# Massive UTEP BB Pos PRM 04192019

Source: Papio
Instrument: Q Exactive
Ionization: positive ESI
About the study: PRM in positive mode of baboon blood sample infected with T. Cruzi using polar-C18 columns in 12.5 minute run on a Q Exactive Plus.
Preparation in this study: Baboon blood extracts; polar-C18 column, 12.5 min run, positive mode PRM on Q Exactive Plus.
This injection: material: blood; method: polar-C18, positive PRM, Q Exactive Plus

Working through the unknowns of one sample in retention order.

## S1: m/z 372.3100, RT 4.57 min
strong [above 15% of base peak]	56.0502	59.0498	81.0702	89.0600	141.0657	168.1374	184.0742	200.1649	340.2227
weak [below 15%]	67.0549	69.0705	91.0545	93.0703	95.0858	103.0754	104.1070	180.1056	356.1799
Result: Tentative composition C21H42NO4+. This scan alone may not settle the call. (p = 0.79).
Assigned peaks: 56.0502 C3H6N+; 59.0498 C3H7O+; 67.0549 C5H7+; 69.0705 C5H9+; 81.0702 C6H9+; 91.0545 C7H7+; 93.0703 C7H9+; 95.0858 C7H11+; 103.0754 C5H11O2+; 104.1070 C5H14NO+; 168.1374 C10H18NO+; 200.1649 C11H22NO2+

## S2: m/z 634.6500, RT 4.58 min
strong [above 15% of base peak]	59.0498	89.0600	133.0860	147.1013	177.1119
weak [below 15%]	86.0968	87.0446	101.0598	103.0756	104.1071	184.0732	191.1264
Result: Low-mass fragments fit 104.1071 C5H14NO+, 89.0600 C4H9O2+, 87.0446 C4H7O2+, 86.0968 C5H12N+, 59.0498 C3H7O+. Commonly read as 89.0600 (polyethylene glycol unit), though other structures fit.

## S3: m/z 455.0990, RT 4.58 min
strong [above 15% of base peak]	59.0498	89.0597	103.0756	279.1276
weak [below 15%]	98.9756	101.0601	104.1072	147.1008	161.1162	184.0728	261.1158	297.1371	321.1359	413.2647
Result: Low-mass fragments fit 104.1072 C5H14NO+, 89.0597 C4H9O2+, 59.0498 C3H7O+. Commonly read as 89.0597 (polyethylene glycol unit), though other structures fit.

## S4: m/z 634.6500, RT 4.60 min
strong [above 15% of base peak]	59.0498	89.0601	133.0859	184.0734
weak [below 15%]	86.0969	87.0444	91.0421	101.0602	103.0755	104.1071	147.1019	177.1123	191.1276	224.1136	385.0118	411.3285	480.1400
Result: Low-mass fragments fit 104.1071 C5H14NO+, 89.0601 C4H9O2+, 87.0444 C4H7O2+, 86.0969 C5H12N+, 59.0498 C3H7O+. Commonly read as 89.0601 (polyethylene glycol unit), though other structures fit.

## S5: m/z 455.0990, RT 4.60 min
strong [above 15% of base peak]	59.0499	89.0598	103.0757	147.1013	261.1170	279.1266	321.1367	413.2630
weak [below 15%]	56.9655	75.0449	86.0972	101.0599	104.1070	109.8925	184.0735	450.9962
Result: Low-mass fragments fit 104.1070 C5H14NO+, 89.0598 C4H9O2+, 86.0972 C5H12N+, 59.0499 C3H7O+. Commonly read as 89.0598 (polyethylene glycol unit), though other structures fit.

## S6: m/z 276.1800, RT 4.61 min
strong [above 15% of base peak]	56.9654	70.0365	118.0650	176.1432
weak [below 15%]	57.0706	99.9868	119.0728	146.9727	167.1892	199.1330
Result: Tentative composition C13H26NO5+. This scan alone may not settle the call. (p = 0.82).
Assigned peaks: 57.0706 C4H9+; 118.0650 C8H8N+; 176.1432 C12H18N+; 199.1330 C11H19O3+

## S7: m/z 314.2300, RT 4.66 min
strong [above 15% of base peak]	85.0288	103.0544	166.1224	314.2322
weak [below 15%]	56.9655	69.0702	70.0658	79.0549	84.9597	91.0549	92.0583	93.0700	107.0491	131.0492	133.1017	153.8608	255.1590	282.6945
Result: Tentative composition C17H32NO4+. This scan alone may not settle the call. (p = 0.78).
Assigned peaks: 69.0702 C5H9+; 70.0658 C4H8N+; 79.0549 C6H7+; 85.0288 C4H5O2+; 91.0549 C7H7+; 93.0700 C7H9+; 103.0544 C8H7+; 107.0491 C7H7O+; 131.0492 C9H7O+; 133.1017 C10H13+; 166.1224 C10H16NO+; 255.1590 C14H23O4+; 314.2322 precursor

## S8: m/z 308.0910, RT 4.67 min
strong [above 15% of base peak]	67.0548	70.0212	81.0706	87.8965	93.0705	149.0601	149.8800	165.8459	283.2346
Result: Low-mass fragments fit 93.0705 C7H9+, 81.0706 C6H9+, 67.0548 C5H7+.

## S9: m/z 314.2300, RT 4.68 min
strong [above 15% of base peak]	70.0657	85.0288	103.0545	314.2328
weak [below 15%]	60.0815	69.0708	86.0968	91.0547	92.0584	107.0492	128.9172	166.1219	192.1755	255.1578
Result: Tentative composition C17H32NO4+. This scan alone may not settle the call. (p = 0.79).
Assigned peaks: 60.0815 C3H10N+; 69.0708 C5H9+; 70.0657 C4H8N+; 85.0288 C4H5O2+; 86.0968 C5H12N+; 91.0547 C7H7+; 103.0545 C8H7+; 107.0492 C7H7O+; 166.1219 C10H16NO+; 192.1755 C13H22N+; 255.1578 C14H23O4+; 314.2328 precursor

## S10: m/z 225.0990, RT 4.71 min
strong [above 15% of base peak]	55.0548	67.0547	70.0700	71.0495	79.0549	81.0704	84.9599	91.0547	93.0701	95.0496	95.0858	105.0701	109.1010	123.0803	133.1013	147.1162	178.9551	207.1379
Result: Low-mass fragments fit 133.1013 C10H13+, 105.0701 C8H9+, 95.0858 C7H11+, 93.0701 C7H9+, 91.0547 C7H7+, 81.0704 C6H9+, 79.0549 C6H7+, 67.0547 C5H7+, 55.0548 C4H7+. Commonly read as 91.0547 (benzyl or tropylium), though other structures fit.

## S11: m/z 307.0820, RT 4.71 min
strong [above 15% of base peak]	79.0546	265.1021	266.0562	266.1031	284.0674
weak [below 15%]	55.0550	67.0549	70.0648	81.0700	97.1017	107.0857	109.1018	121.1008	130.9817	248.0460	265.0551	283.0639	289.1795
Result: Low-mass fragments fit 109.1018 C8H13+, 107.0857 C8H11+, 97.1017 C7H13+, 81.0700 C6H9+, 79.0546 C6H7+, 70.0648 C4H8N+, 67.0549 C5H7+, 55.0550 C4H7+.

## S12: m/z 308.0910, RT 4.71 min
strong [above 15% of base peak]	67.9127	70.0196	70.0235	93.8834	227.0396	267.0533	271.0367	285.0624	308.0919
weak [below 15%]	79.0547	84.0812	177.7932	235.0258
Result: Low-mass fragments fit 84.0812 C5H10N+, 79.0547 C6H7+.

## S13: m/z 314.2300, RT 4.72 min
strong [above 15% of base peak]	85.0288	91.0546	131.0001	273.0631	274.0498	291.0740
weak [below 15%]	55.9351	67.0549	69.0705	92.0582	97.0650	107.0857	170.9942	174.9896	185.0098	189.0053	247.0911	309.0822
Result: Tentative composition C17H32NO4+.

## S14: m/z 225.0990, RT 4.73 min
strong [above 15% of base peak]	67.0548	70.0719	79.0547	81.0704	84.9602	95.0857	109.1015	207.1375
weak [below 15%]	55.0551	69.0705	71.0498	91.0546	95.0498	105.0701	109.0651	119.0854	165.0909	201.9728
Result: Low-mass fragments fit 109.1015 C8H13+, 105.0701 C8H9+, 95.0857 C7H11+, 91.0546 C7H7+, 81.0704 C6H9+, 79.0547 C6H7+, 69.0705 C5H9+, 67.0548 C5H7+, 55.0551 C4H7+.

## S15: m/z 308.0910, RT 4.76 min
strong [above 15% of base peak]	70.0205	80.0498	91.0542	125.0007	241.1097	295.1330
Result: Low-mass fragments fit 91.0542 C7H7+, 80.0498 C5H6N+. Commonly read as 91.0542 (benzyl or tropylium), though other structures fit.

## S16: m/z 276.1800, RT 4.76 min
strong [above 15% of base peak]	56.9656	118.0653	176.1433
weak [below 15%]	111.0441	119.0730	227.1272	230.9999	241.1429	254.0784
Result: Tentative composition C13H26NO5+. This scan alone may not settle the call. (p = 0.86).
Assigned peaks: 111.0441 C6H7O2+; 118.0653 C8H8N+; 176.1433 C12H18N+; 227.1272 C12H19O4+; 241.1429 C13H21O4+

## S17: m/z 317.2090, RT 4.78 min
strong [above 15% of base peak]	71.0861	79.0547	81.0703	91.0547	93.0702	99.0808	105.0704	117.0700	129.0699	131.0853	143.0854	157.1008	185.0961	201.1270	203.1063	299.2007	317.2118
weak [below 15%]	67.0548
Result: Precursor loses H2O to 299.2007. Low-mass fragments fit 117.0700 C9H9+, 105.0704 C8H9+, 93.0702 C7H9+, 91.0547 C7H7+, 81.0703 C6H9+, 79.0547 C6H7+, 71.0861 C5H11+, 67.0548 C5H7+. Commonly read as 91.0547 (benzyl or tropylium), though other structures fit.

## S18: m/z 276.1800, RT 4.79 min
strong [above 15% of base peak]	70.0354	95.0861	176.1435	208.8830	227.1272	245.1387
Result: Tentative composition C13H26NO5+. This scan alone may not settle the call. (p = 0.86).
Assigned peaks: 95.0861 C7H11+; 176.1435 C12H18N+; 227.1272 C12H19O4+; 245.1387 C12H21O5+

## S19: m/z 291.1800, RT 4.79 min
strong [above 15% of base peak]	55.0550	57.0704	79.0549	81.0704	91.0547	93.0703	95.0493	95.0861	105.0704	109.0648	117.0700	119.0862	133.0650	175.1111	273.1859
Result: Tentative composition C14H27O6+. (p = 0.65).
Assigned peaks: 55.0550 C4H7+; 57.0704 C4H9+; 79.0549 C6H7+; 81.0704 C6H9+; 91.0547 C7H7+; 93.0703 C7H9+; 95.0493 C6H7O+; 95.0861 C7H11+; 105.0704 C8H9+; 109.0648 C7H9O+; 117.0700 C9H9+; 119.0862 C9H11+; 133.0650 C9H9O+; 175.1111 C12H15O+

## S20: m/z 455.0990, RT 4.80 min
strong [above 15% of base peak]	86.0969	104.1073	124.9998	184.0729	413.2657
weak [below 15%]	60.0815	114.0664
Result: Low-mass fragments fit 104.1073 C5H14NO+, 86.0969 C5H12N+, 60.0815 C3H10N+. Commonly read as 104.1073 (choline), though other structures fit.

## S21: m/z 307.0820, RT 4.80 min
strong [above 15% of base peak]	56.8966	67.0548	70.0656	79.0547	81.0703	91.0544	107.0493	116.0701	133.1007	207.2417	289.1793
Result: Tentative composition C16H11N4O3+. The call may need more than this one scan.

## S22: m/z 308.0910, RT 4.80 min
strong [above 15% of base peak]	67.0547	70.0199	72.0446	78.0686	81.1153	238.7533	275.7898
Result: Low-mass fragments fit 72.0446 C3H6NO+, 67.0547 C5H7+.

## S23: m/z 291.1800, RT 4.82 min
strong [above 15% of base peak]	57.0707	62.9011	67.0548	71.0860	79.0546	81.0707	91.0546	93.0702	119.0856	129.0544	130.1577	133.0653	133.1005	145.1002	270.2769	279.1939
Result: Ion C14H27O6+, likely [M+H]+ of C14H26O6; structure open. This scan alone may not settle the call. (p = 0.82).
Assigned peaks: 57.0707 C4H9+; 67.0548 C5H7+; 71.0860 C5H11+; 79.0546 C6H7+; 81.0707 C6H9+; 91.0546 C7H7+; 93.0702 C7H9+; 119.0856 C9H11+; 129.0544 C6H9O3+; 133.0653 C9H9O+; 133.1005 C10H13+; 145.1002 C11H13+

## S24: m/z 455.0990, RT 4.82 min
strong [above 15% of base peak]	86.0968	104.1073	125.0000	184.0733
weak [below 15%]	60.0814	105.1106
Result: Low-mass fragments fit 104.1073 C5H14NO+, 86.0968 C5H12N+, 60.0814 C3H10N+. Commonly read as 104.1073 (choline), though other structures fit. Formula candidates: C17H20N4O9P+ 0.12.

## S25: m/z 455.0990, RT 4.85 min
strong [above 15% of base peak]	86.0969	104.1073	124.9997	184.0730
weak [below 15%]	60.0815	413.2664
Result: Low-mass fragments fit 104.1073 C5H14NO+, 86.0969 C5H12N+, 60.0815 C3H10N+. Commonly read as 104.1073 (choline), though other structures fit.
